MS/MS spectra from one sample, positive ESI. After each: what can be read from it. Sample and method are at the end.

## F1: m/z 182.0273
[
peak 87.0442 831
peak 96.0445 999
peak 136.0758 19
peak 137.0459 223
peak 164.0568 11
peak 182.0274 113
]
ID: Ranked ion formulas (unconfirmed): C8H8NO2S+, score 0.87. Fragments with one fitting formula: 96.0445 C5H6NO+. Observed at 35 s.

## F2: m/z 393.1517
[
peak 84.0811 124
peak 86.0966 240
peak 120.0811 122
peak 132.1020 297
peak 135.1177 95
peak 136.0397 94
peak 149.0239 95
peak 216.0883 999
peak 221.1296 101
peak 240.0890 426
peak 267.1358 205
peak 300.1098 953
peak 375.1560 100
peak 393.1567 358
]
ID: Fragments with one fitting formula: 132.1020 C6H14NO2+, 120.0811 C8H10N+, 86.0966 C5H12N+, 84.0811 C5H10N+. Possible markers: 86.0966 (leucine or isoleucine immonium). Observed at 128 s.

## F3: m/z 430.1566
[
peak 85.0286 52 = C4H5O2+
peak 97.0286 28
peak 127.0391 17
peak 136.0620 999 = C5H6N5+
peak 145.0496 15
peak 268.1044 130 = C10H14N5O4+
peak 298.1156 14
peak 430.1578 163 = C16H24N5O9+ (precursor)
]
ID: Tentatively Nc1ncnc2c1ncn2C1OC(CO)C(OC2OC(CO)C(O)C(O)C2O)C1O or a related isomer (C16H23N5O9, [M+H]+). Likely class: Purine nucleosides. Observed at 39 s.
Chance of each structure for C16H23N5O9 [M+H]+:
  Nc1ncnc2c1ncn2C1OC(CO)C(OC2OC(CO)C(O)C(O)C2O)C1O: 0.24
  Nc1ncnc2c1ncn2C1OC(COC2OC(CO)C(O)C(O)C2O)C(O)C1O (in silico): 0.07
  something else: 0.69

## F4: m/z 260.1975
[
peak 84.0445 31
peak 84.0810 999 = C5H10N+
peak 86.0967 188 = C5H12N+
peak 101.1075 44 = C5H13N2+
peak 128.0278 83
peak 129.1024 229 = C6H13N2O+
peak 130.0501 173 = C5H8NO3+
peak 130.0866 54 = C6H12NO2+
peak 143.1181 120 = C7H15N2O+
peak 147.0766 314 = C5H11N2O3+
peak 147.1131 152 = C6H15N2O2+
peak 171.1133 46 = C8H15N2O2+ (loss of C4H11NO)
peak 243.1707 160 = C12H23N2O3+ (loss of NH3)
peak 260.1976 379 = C12H26N3O3+ (precursor)
]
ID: Tentatively H-Lys-Leu-OH, CC(C)CC(NC(=O)C(N)CCCCN)C(=O)O or a related isomer (C12H25N3O3, [M+H]+). Likely class: Carboxylic acids and derivatives. Observed at 37 s.
Chance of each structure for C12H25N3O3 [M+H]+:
  H-Lys-Leu-OH, CC(C)CC(NC(=O)C(N)CCCCN)C(=O)O: 0.55
  Lysyl-Isoleucine, CCC(C)C(NC(=O)C(N)CCCCN)C(=O)O: 0.04
  something else: 0.41

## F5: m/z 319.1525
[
peak 86.0966 59 = C5H12N+
peak 142.0866 142 = C7H12NO2+
peak 160.1334 64
peak 167.0705 46 = C9H11O3+
peak 170.0818 66 = C8H12NO3+
peak 188.0703 117 = C11H10NO2+
peak 231.0773 79 = C12H11N2O3+ (loss of C2H8N4)
peak 233.1405 85 = C12H17N4O+ (loss of C2H2N2O2)
peak 259.1194 186 = C13H15N4O2+ (loss of CH4N2O)
peak 277.1300 999 = C13H17N4O3+ (loss of CH2N2)
peak 284.1151 78 = C14H14N5O2+ (loss of H2O + NH3)
peak 301.1189 56
peak 302.1254 571 = C14H16N5O3+ (loss of NH3)
peak 319.1533 851 = C14H19N6O3+ (precursor)
]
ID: Ion formula probably C14H19N6O3+. Observed at 126 s.

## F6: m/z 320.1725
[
peak 98.0602 64 = C5H8NO+
peak 107.0492 21
peak 112.0757 72 = C6H10NO+
peak 127.0870 16
peak 136.0761 26
peak 155.0815 21
peak 216.1025 34 = C13H14NO2+
peak 232.1453 25
peak 233.1287 220 = C13H17N2O2+ (loss of C2H5N3O)
peak 257.1115 15
peak 260.1407 59 = C14H18N3O2+ (loss of CH4N2O)
peak 261.1238 836 = C14H17N2O3+ (loss of CH5N3)
peak 303.1450 138 = C15H19N4O3+ (loss of NH3)
peak 320.1724 999 = C15H22N5O3+ (precursor)
]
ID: Tentatively N=C(N)NCCCC1NC(=O)C(Cc2ccc(O)cc2)NC1=O or a related isomer (C15H21N5O3, [M+H]+). Observed at 46 s.
Chance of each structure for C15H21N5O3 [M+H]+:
  N=C(N)NCCCC1NC(=O)C(Cc2ccc(O)cc2)NC1=O: 0.66
  something else: 0.34

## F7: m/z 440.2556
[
peak 84.0808 29 = C5H10N+
peak 100.0758 36 = C5H10NO+
peak 107.0493 97 = C7H7O+
peak 110.0715 69 = C5H8N3+
peak 112.1120 47 = C7H14N+
peak 116.0705 34 = C5H10NO2+
peak 121.0285 34 = C7H5O2+
peak 147.0444 41 = C9H7O2+
peak 246.1130 181 = C14H16NO3+
peak 253.0859 72 = C16H13O3+
peak 352.1546 664 = C21H22NO4+ (loss of C4H12N2)
peak 369.1810 332 = C21H25N2O4+ (loss of C4H9N)
peak 423.2282 482 = C25H31N2O4+ (loss of NH3)
peak 440.2550 999 = C25H34N3O4+ (precursor)
]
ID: Ion formula probably C25H34N3O4+. A better scan would help confirm this. Observed at 126 s.
Chance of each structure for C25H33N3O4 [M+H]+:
  NCCCCN(CCCNC(=O)CCc1ccc(O)cc1)C(=O)C=Cc1ccc(O)cc1 (in silico): 0.07
  O=C(C=Cc1ccc(O)cc1)NCCCCNCCCNC(=O)CCc1ccc(O)cc1 (in silico): 0.05
  something else: 0.88

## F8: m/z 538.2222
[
peak 107.0493 25
peak 165.0545 28
peak 205.1335 31
peak 206.1180 384 = C12H16NO2+
peak 220.1333 27
peak 221.1289 56 = C12H17N2O2+
peak 222.1128 310 = C12H16NO3+
peak 223.1439 31
peak 277.1917 95 = C16H25N2O2+
peak 293.1853 37
peak 294.2181 127 = C16H28N3O2+
peak 310.2144 33
peak 441.2393 57 = C25H33N2O5+ (loss of H3NO3S)
peak 458.2657 999 = C25H36N3O5+ (loss of SO3)
]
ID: Ion C25H36N3O8S+, likely [M+H]+ of C25H35N3O8S; structure open. Observed at 129 s.

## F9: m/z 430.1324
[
peak 227.0526 142 = C8H12NaO6+
peak 252.0839 70 = C10H15NNaO5+
peak 276.0845 84 = C12H15NNaO5+
peak 294.0948 75 = C12H17NNaO6+
peak 295.0796 242 = C12H16NaO7+
peak 310.0907 107 = C12H17NNaO7+
peak 312.1043 65
peak 326.1219 81 = C13H21NNaO7+
peak 336.1058 54 = C14H19NNaO7+ (loss of C2H6O4)
peak 356.0953 222 = C13H19NNaO9+ (loss of C3H6O2)
peak 380.0947 267
peak 386.1425 131 = C15H25NNaO9+ (loss of CO2)
peak 398.1064 999 = C15H21NNaO10+ (loss of CH4O)
peak 430.1330 113 = C16H25NNaO11+ (precursor)
]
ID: Ion C16H25NNaO11+, likely [M+Na]+ of C16H25NO11; structure open. Observed at 118 s.
Chance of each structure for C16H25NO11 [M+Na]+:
  COC1(C(=O)O)CC(O)C(NC(C)=O)C(C(OC(C)=O)C(O)COC(C)=O)O1 (in silico): 0.06
  COC1(C(=O)O)CC(OC(C)=O)C(NC(C)=O)C(C(O)C(O)COC(C)=O)O1: 0.05
  something else: 0.89

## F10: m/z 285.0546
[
peak 118.0647 16
peak 132.0809 14
peak 144.0809 35
peak 146.0602 242 = C9H8NO+
peak 157.0762 12
peak 159.0916 36
peak 170.0603 15
peak 188.0708 999 = C11H10NO2+ (*C(Cc1c[nH]c2ccccc12)C(=O)O)
peak 203.0819 22
peak 205.0975 180 = C11H13N2O2+ (*NC(Cc1c[nH]c2ccccc12)C(=O)O)
]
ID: [M+H]+ of C11H12N2O5S, probably 3-(1H-indol-3-yl)-2-(sulfoamino)propanoic acid, O=C(O)C(Cc1c[nH]c2ccccc12)NS(=O)(=O)O. Observed at 79 s.
Chance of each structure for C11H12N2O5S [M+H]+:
  3-(1H-indol-3-yl)-2-(sulfoamino)propanoic acid, O=C(O)C(Cc1c[nH]c2ccccc12)NS(=O)(=O)O: 0.74
  something else: 0.26

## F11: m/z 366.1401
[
peak 121.0285 999 = C7H5O2+
peak 138.0551 159 = C7H8NO2+
peak 150.0553 305 = C8H8NO2+
peak 151.0392 677 = C8H7O3+
peak 166.0500 168 = C8H8NO3+
peak 167.0342 544 = C8H7O4+
peak 178.0502 289 = C9H8NO3+
peak 179.0342 999 = C9H7O4+
peak 182.0451 270 = C8H8NO4+
peak 196.0608 372 = C9H10NO4+
peak 197.0447 427 = C9H9O5+
peak 256.0816 164 = C11H14NO6+
peak 257.0659 145 = C11H13O7+
peak 316.1032 771 = C13H18NO8+ (loss of CH6O2)
]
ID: Tentatively N-acetyl-9-O-acetyl-2-O-methyl-alpha-neuraminic acid, COC1(C(=O)O)CC(O)C(NC(C)=O)C(C(O)C(O)COC(C)=O)O1 or a related isomer (C14H23NO10, [M+H]+). Likely class: Organooxygen compounds. Observed at 40 s.
Chance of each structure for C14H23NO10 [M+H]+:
  N-acetyl-9-O-acetyl-2-O-methyl-alpha-neuraminic acid, COC1(C(=O)O)CC(O)C(NC(C)=O)C(C(O)C(O)COC(C)=O)O1: 0.39
  COC(COC(C)=O)C(O)C1OC(O)(C(=O)O)CC(O)C1NC(C)=O: 0.06
  COC1(C(=O)O)CC(OC(C)=O)C(NC(C)=O)C(C(O)C(O)CO)O1: 0.04
  COC(CO)C(O)C1OC(O)(C(=O)O)CC(OC(C)=O)C1NC(C)=O: 0.03
  COC(C(O)C(C)=O)C(O)C1OC(O)(C(=O)O)CC(O)C1NC(C)=O: 0.03
  something else: 0.45

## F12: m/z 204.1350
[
peak 98.0601 46 = C5H8NO+
peak 112.1121 80 = C7H14N+ (loss of CH4N2O3)
peak 126.0553 53 = C6H8NO2+ (loss of C2H10N2O)
peak 130.0863 47 = C6H12NO2+ (loss of C2H6N2O)
peak 134.0812 257 = C5H12NO3+ (loss of C3H6N2)
peak 138.0554 42
peak 140.0711 38 = C7H10NO2+ (loss of CH8N2O)
peak 144.0658 67 = C6H10NO3+ (loss of C2H8N2)
peak 158.0815 54 = C7H12NO3+ (loss of CH6N2)
peak 158.1180 384
peak 158.1297 352 = C7H16N3O+ (loss of CH2O2)
peak 173.0928 37 = C7H13N2O3+ (loss of CH5N)
peak 186.0767 39
peak 204.1353 999 = C8H18N3O3+ (precursor)
]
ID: Ion C8H18N3O3+, likely [M+H]+ of C8H17N3O3; structure open. A better scan would help confirm this. Observed at 37 s.
Chance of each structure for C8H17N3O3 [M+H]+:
  CN=C(NC)NCCCC(O)C(=O)O (in silico): 0.16
  something else: 0.84

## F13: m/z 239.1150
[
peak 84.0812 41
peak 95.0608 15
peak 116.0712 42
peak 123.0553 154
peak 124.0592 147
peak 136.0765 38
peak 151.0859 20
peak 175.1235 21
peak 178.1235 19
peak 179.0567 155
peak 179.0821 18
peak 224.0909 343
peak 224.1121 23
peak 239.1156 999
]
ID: Ranked ion formulas (unconfirmed): C10H15N4O3+, score 0.17. Fragments with one fitting formula: 136.0765 C8H10NO+, 123.0553 C6H7N2O+, 116.0712 C5H10NO2+, 84.0812 C5H10N+. Observed at 44 s.

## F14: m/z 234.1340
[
peak 85.0650 35
peak 87.0442 35
peak 88.0394 64 = C3H6NO2+
peak 103.0754 31
peak 104.0707 999 = C4H10NO2+
peak 116.0343 37
peak 124.0758 50 = C7H10NO+
peak 130.0500 59 = C5H8NO3+
peak 142.0864 28
peak 184.0970 86 = C9H14NO3+ (loss of CH6O2)
peak 198.1127 44 = C10H16NO3+ (loss of 2 H2O)
peak 202.1075 114 = C9H16NO4+ (loss of CH4O)
peak 216.1233 149 = C10H18NO4+ (loss of H2O)
peak 234.1338 163 = C10H20NO5+ (precursor)
]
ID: Tentatively Methyl pantothenate, COC(=O)CCNC(=O)C(O)C(C)(C)CO (C10H19NO5, [M+H]+). Observed at 126 s.
Chance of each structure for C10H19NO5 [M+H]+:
  Methyl pantothenate, COC(=O)CCNC(=O)C(O)C(C)(C)CO: 0.65
  something else: 0.35

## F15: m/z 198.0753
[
peak 87.0442 819 = C4H7O2+
peak 110.9756 21
peak 112.0395 999 = C5H6NO2+ (loss of C4H6O2)
peak 124.0760 15
peak 128.9862 18
peak 134.0602 62 = C8H8NO+ (loss of CH2O2 + H2O)
peak 138.0661 37
peak 152.0710 48 = C8H10NO2+ (loss of CH2O2)
peak 156.9813 55
peak 162.0552 165 = C9H8NO2+ (loss of 2 H2O)
peak 174.9918 252
peak 180.0650 113 = C9H10NO3+ (loss of H2O)
peak 193.0022 98
peak 198.0761 760 = C9H12NO4+ (precursor)
]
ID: Ion C9H12NO4+, likely [M+H]+ of C9H11NO4; structure open. Observed at 39 s.

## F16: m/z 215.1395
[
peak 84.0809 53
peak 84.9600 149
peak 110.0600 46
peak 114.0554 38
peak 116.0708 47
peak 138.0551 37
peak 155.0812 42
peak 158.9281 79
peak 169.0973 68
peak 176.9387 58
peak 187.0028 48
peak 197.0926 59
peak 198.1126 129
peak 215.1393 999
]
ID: Ion formula C10H19N2O3+; adduct and structure open. A better scan would help confirm this. Observed at 31 s.

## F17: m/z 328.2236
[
peak 86.0966 524 = C5H12N+
peak 100.0756 102 = C5H10NO+
peak 116.0707 853 = C5H10NO2+
peak 169.1336 146 = C9H17N2O+
peak 183.1492 90 = C10H19N2O+
peak 185.1649 122 = C10H21N2O+
peak 196.1330 259 = C11H18NO2+
peak 213.1599 893 = C11H21N2O2+
peak 215.1385 168 = C10H19N2O3+
peak 229.1551 509 = C11H21N2O3+ (loss of C5H9NO)
peak 238.0392 88
peak 264.0182 999
peak 282.0287 519
peak 328.2215 331 = C16H30N3O4+ (precursor)
]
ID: Ion C16H30N3O4+, likely [M+H]+ of C16H29N3O4; structure open. Observed at 127 s.
Chance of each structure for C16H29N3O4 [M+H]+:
  Leu-Val-Pro, CC(C)CC(N)C(=O)NC(C(=O)N1CCCC1C(=O)O)C(C)C: 0.08
  Val-Leu-Pro, CC(C)CC(NC(=O)C(N)C(C)C)C(=O)N1CCCC1C(=O)O: 0.06
  Ile-Val-Pro, CCC(C)C(N)C(=O)NC(C(=O)N1CCCC1C(=O)O)C(C)C: 0.06
  Val-Ile-Pro, CCC(C)C(NC(=O)C(N)C(C)C)C(=O)N1CCCC1C(=O)O: 0.03
  something else: 0.77

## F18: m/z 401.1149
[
peak 84.0809 41 = C5H10N+
peak 86.0965 108 = C5H12N+
peak 99.0553 65 = C4H7N2O+
peak 110.0715 83
peak 142.0864 54 = C7H12NO2+
peak 156.0768 59
peak 159.0589 197 = C6H11N2OS+
peak 184.0968 86 = C9H14NO3+
peak 201.0692 44 = C8H13N2O2S+
peak 225.1709 49
peak 229.1541 64 = C11H21N2O3+
peak 261.1267 63 = C11H21N2O3S+
peak 288.2037 77
peak 303.1375 999 = C13H23N2O4S+ (loss of H3PO4)
]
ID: Ion C13H26N2O8PS+, likely [M+H]+ of C13H25N2O8PS; structure open. Likely class: Carboxylic acids and derivatives. Observed at 124 s.
Chance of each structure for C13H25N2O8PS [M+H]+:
  S-acetylphosphopantotheine, CC(=O)SCCNC(=O)CCNC(=O)C(O)C(C)(C)COP(=O)(O)O: 0.43
  something else: 0.57

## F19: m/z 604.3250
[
peak 84.0811 156 = C5H10N+
peak 107.0492 96 = C7H7O+
peak 150.0916 366 = C9H12NO+
peak 162.0918 95 = C10H12NO+
peak 180.1022 227 = C10H14NO2+
peak 198.1128 87 = C10H16NO3+
peak 206.1179 999 = C12H16NO2+
peak 275.1757 150 = C16H23N2O2+
peak 454.2705 96 = C26H36N3O4+
peak 520.2814 435 = C30H38N3O5+ (loss of CH8O4)
peak 532.2817 82 = C31H38N3O5+ (loss of H8O4)
peak 550.2925 334 = C31H40N3O6+ (loss of 3 H2O)
peak 586.3134 157 = C31H44N3O8+ (loss of H2O)
peak 604.3242 242 = C31H46N3O9+ (precursor)
]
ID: Ion formula probably C31H46N3O9+. Observed at 129 s.
Chance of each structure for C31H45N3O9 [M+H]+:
  O=C(CCc1ccc(O)cc1)NCCCN(CCCCNCC(=O)C(O)C(O)C(O)CO)C(=O)CCc1ccc(O)cc1 (in silico): 0.14
  something else: 0.86

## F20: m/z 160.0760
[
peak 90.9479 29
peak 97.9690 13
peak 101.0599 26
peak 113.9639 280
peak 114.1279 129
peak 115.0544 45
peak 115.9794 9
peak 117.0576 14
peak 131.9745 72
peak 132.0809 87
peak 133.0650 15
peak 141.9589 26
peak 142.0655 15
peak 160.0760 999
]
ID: Ion formula C10H10NO+; adduct and structure open. A better scan would help confirm this. Observed at 50 s.

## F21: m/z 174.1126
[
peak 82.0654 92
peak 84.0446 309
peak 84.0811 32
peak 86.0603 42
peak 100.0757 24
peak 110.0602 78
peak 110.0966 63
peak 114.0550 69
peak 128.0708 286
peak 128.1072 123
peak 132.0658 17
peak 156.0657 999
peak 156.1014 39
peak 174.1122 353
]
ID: Ion C8H16NO3+, likely [M+H]+ of C8H15NO3; structure open. Observed at 35 s.

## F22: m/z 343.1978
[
peak 84.0446 361 = C4H6NO+
peak 84.0808 98 = C5H10N+
peak 100.0758 78 = C5H10NO+
peak 101.0711 999 = C4H9N2O+
peak 116.0708 210 = C5H10NO2+
peak 129.0660 233 = C5H9N2O2+
peak 129.1024 262 = C6H13N2O+
peak 193.0973 203 = C10H13N2O2+
peak 210.1242 190 = C10H16N3O2+
peak 211.1080 674 = C10H15N2O3+
peak 226.1190 521 = C10H16N3O3+
peak 227.1030 540 = C10H15N2O4+
peak 228.1346 226 = C10H18N3O3+
peak 343.1987 230 = C15H27N4O5+ (precursor)
]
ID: Tentatively Val-Gln-Pro, CC(C)C(N)C(=O)NC(CCC(N)=O)C(=O)N1CCCC1C(=O)O or a related isomer (C15H26N4O5, [M+H]+). Likely class: Carboxylic acids and derivatives. Observed at 39 s.
Chance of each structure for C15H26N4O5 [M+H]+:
  Val-Gln-Pro, CC(C)C(N)C(=O)NC(CCC(N)=O)C(=O)N1CCCC1C(=O)O: 0.56
  something else: 0.44

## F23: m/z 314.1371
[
peak 86.0966 160 = C5H12N+
peak 104.1071 977 = C5H14NO+
peak 124.9999 64 = C2H6O4P+
peak 126.0915 17
peak 131.0703 87 = C6H11O3+
peak 137.0460 130
peak 143.1182 11
peak 154.0864 12
peak 184.0736 999 = C5H15NO4P+
peak 193.1332 19
peak 237.0526 19
peak 278.1871 60
peak 296.1262 126 = C11H23NO6P+ (loss of H2O)
peak 314.1371 250 = C11H25NO7P+ (precursor)
]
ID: Likely the lipid LPC 3:0 (C11H24NO7P, [M+H]+). Observed at 39 s.

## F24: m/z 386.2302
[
peak 84.0445 36 = C4H6NO+
peak 84.0811 95 = C5H10N+
peak 86.0967 83 = C5H12N+
peak 95.0609 42 = C5H7N2+
peak 110.0714 257 = C5H8N3+
peak 112.0872 43 = C5H10N3+
peak 114.0668 23 = C4H8N3O+
peak 116.0708 84 = C5H10NO2+
peak 129.1025 42 = C6H13N2O+
peak 156.0769 136 = C6H10N3O2+
peak 166.0982 35 = C8H12N3O+
peak 340.2232 226 = C17H30N3O4+ (loss of CH2O2)
peak 342.2382 24 = C17H32N3O4+ (loss of CO2)
peak 386.2295 999 = C18H32N3O6+ (precursor)
]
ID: Ion formula probably C18H32N3O6+. Observed at 123 s.

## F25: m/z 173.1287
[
peak 113.1074 63 = C6H13N2+ (loss of C2H4O2)
peak 114.0915 999 = C6H12NO+ (*CCCCNC(C)=O)
peak 131.1180 525 = C6H15N2O+ (loss of C2H2O)
peak 149.9614 14
peak 155.1181 12
peak 156.1384 14
peak 173.1287 143 = C8H17N2O2+ (precursor)
]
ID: [M+H]+ of C8H16N2O2, probably N-(4-acetamidobutyl)acetamide, CC(=O)NCCCCNC(C)=O. Likely class: Carboxylic acids and derivatives. Observed at 53 s.
Chance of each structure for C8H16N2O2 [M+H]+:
  N-(4-acetamidobutyl)acetamide, CC(=O)NCCCCNC(C)=O: 0.77
  something else: 0.23

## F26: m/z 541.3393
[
peak 84.0810 82 = C5H10N+
peak 86.0967 68 = C5H12N+
peak 112.1121 151 = C7H14N+
peak 116.0705 60 = C5H10NO2+
peak 129.1385 185 = C7H17N2+
peak 151.0755 67 = C9H11O2+
peak 155.1179 56 = C8H15N2O+
peak 191.0704 612 = C11H11O3+
peak 244.1285 145
peak 248.1275 132
peak 319.2019 70 = C18H27N2O3+
peak 362.2443 67 = C20H32N3O3+
peak 377.2542 120 = C20H33N4O3+
peak 541.3392 999 = C30H45N4O5+ (precursor)
]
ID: Ion C30H45N4O5+, likely [M+H]+ of C30H44N4O5; structure open. Observed at 127 s.

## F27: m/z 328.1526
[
peak 86.0966 155 = C5H12N+
peak 104.1071 915 = C5H14NO+
peak 125.0001 57 = C2H6O4P+
peak 145.0860 121 = C7H13O3+
peak 184.0736 999 = C5H15NO4P+
peak 251.0680 20
peak 264.9438 10
peak 310.1419 90 = C12H25NO6P+ (loss of H2O)
peak 328.1525 210 = C12H27NO7P+ (precursor)
]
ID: A weak lead: LPC 4:0, C12H26NO7P, [M+H]+. Observed at 63 s.

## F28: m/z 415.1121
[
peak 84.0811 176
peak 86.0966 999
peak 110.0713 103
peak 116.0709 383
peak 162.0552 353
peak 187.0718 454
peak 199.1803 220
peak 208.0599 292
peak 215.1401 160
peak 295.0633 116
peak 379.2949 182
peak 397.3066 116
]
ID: Fragments with one fitting formula: 116.0709 C5H10NO2+, 110.0713 C5H8N3+, 86.0966 C5H12N+, 84.0811 C5H10N+. Possible markers: 86.0966 (leucine or isoleucine immonium), 84.0811 (lysine or pipecolate immonium). Observed at 128 s.

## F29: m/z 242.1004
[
peak 83.0606 14
peak 84.0808 27 = C5H10N+
peak 85.0396 13
peak 86.0966 21 = C5H12N+
peak 112.0371 74 = C3H7NNaO2+
peak 129.1027 10
peak 141.1024 32
peak 153.0525 80 = C6H10NaO3+ (loss of C3H7NO2)
peak 171.0630 8 = C6H12NaO4+ (loss of C3H5NO)
peak 180.1373 8
peak 197.1653 39
peak 224.0897 91 = C9H15NNaO4+ (loss of H2O)
peak 225.1602 202
peak 242.1003 999 = C9H17NNaO5+ (precursor)
]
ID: Ion formula C9H17NNaO5+; adduct and structure open. Observed at 62 s.

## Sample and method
Source: Mus musculus
Acquired on: Q Exactive
Sample metadata: extract: 50% methanol in water; material: feces; method: LC-MS/MS positive mode, Q Exactive, C18
Dataset: Sex differences in HCC mouse fecal
Keywords: bile acids, cholestasis, sex differences, fecal
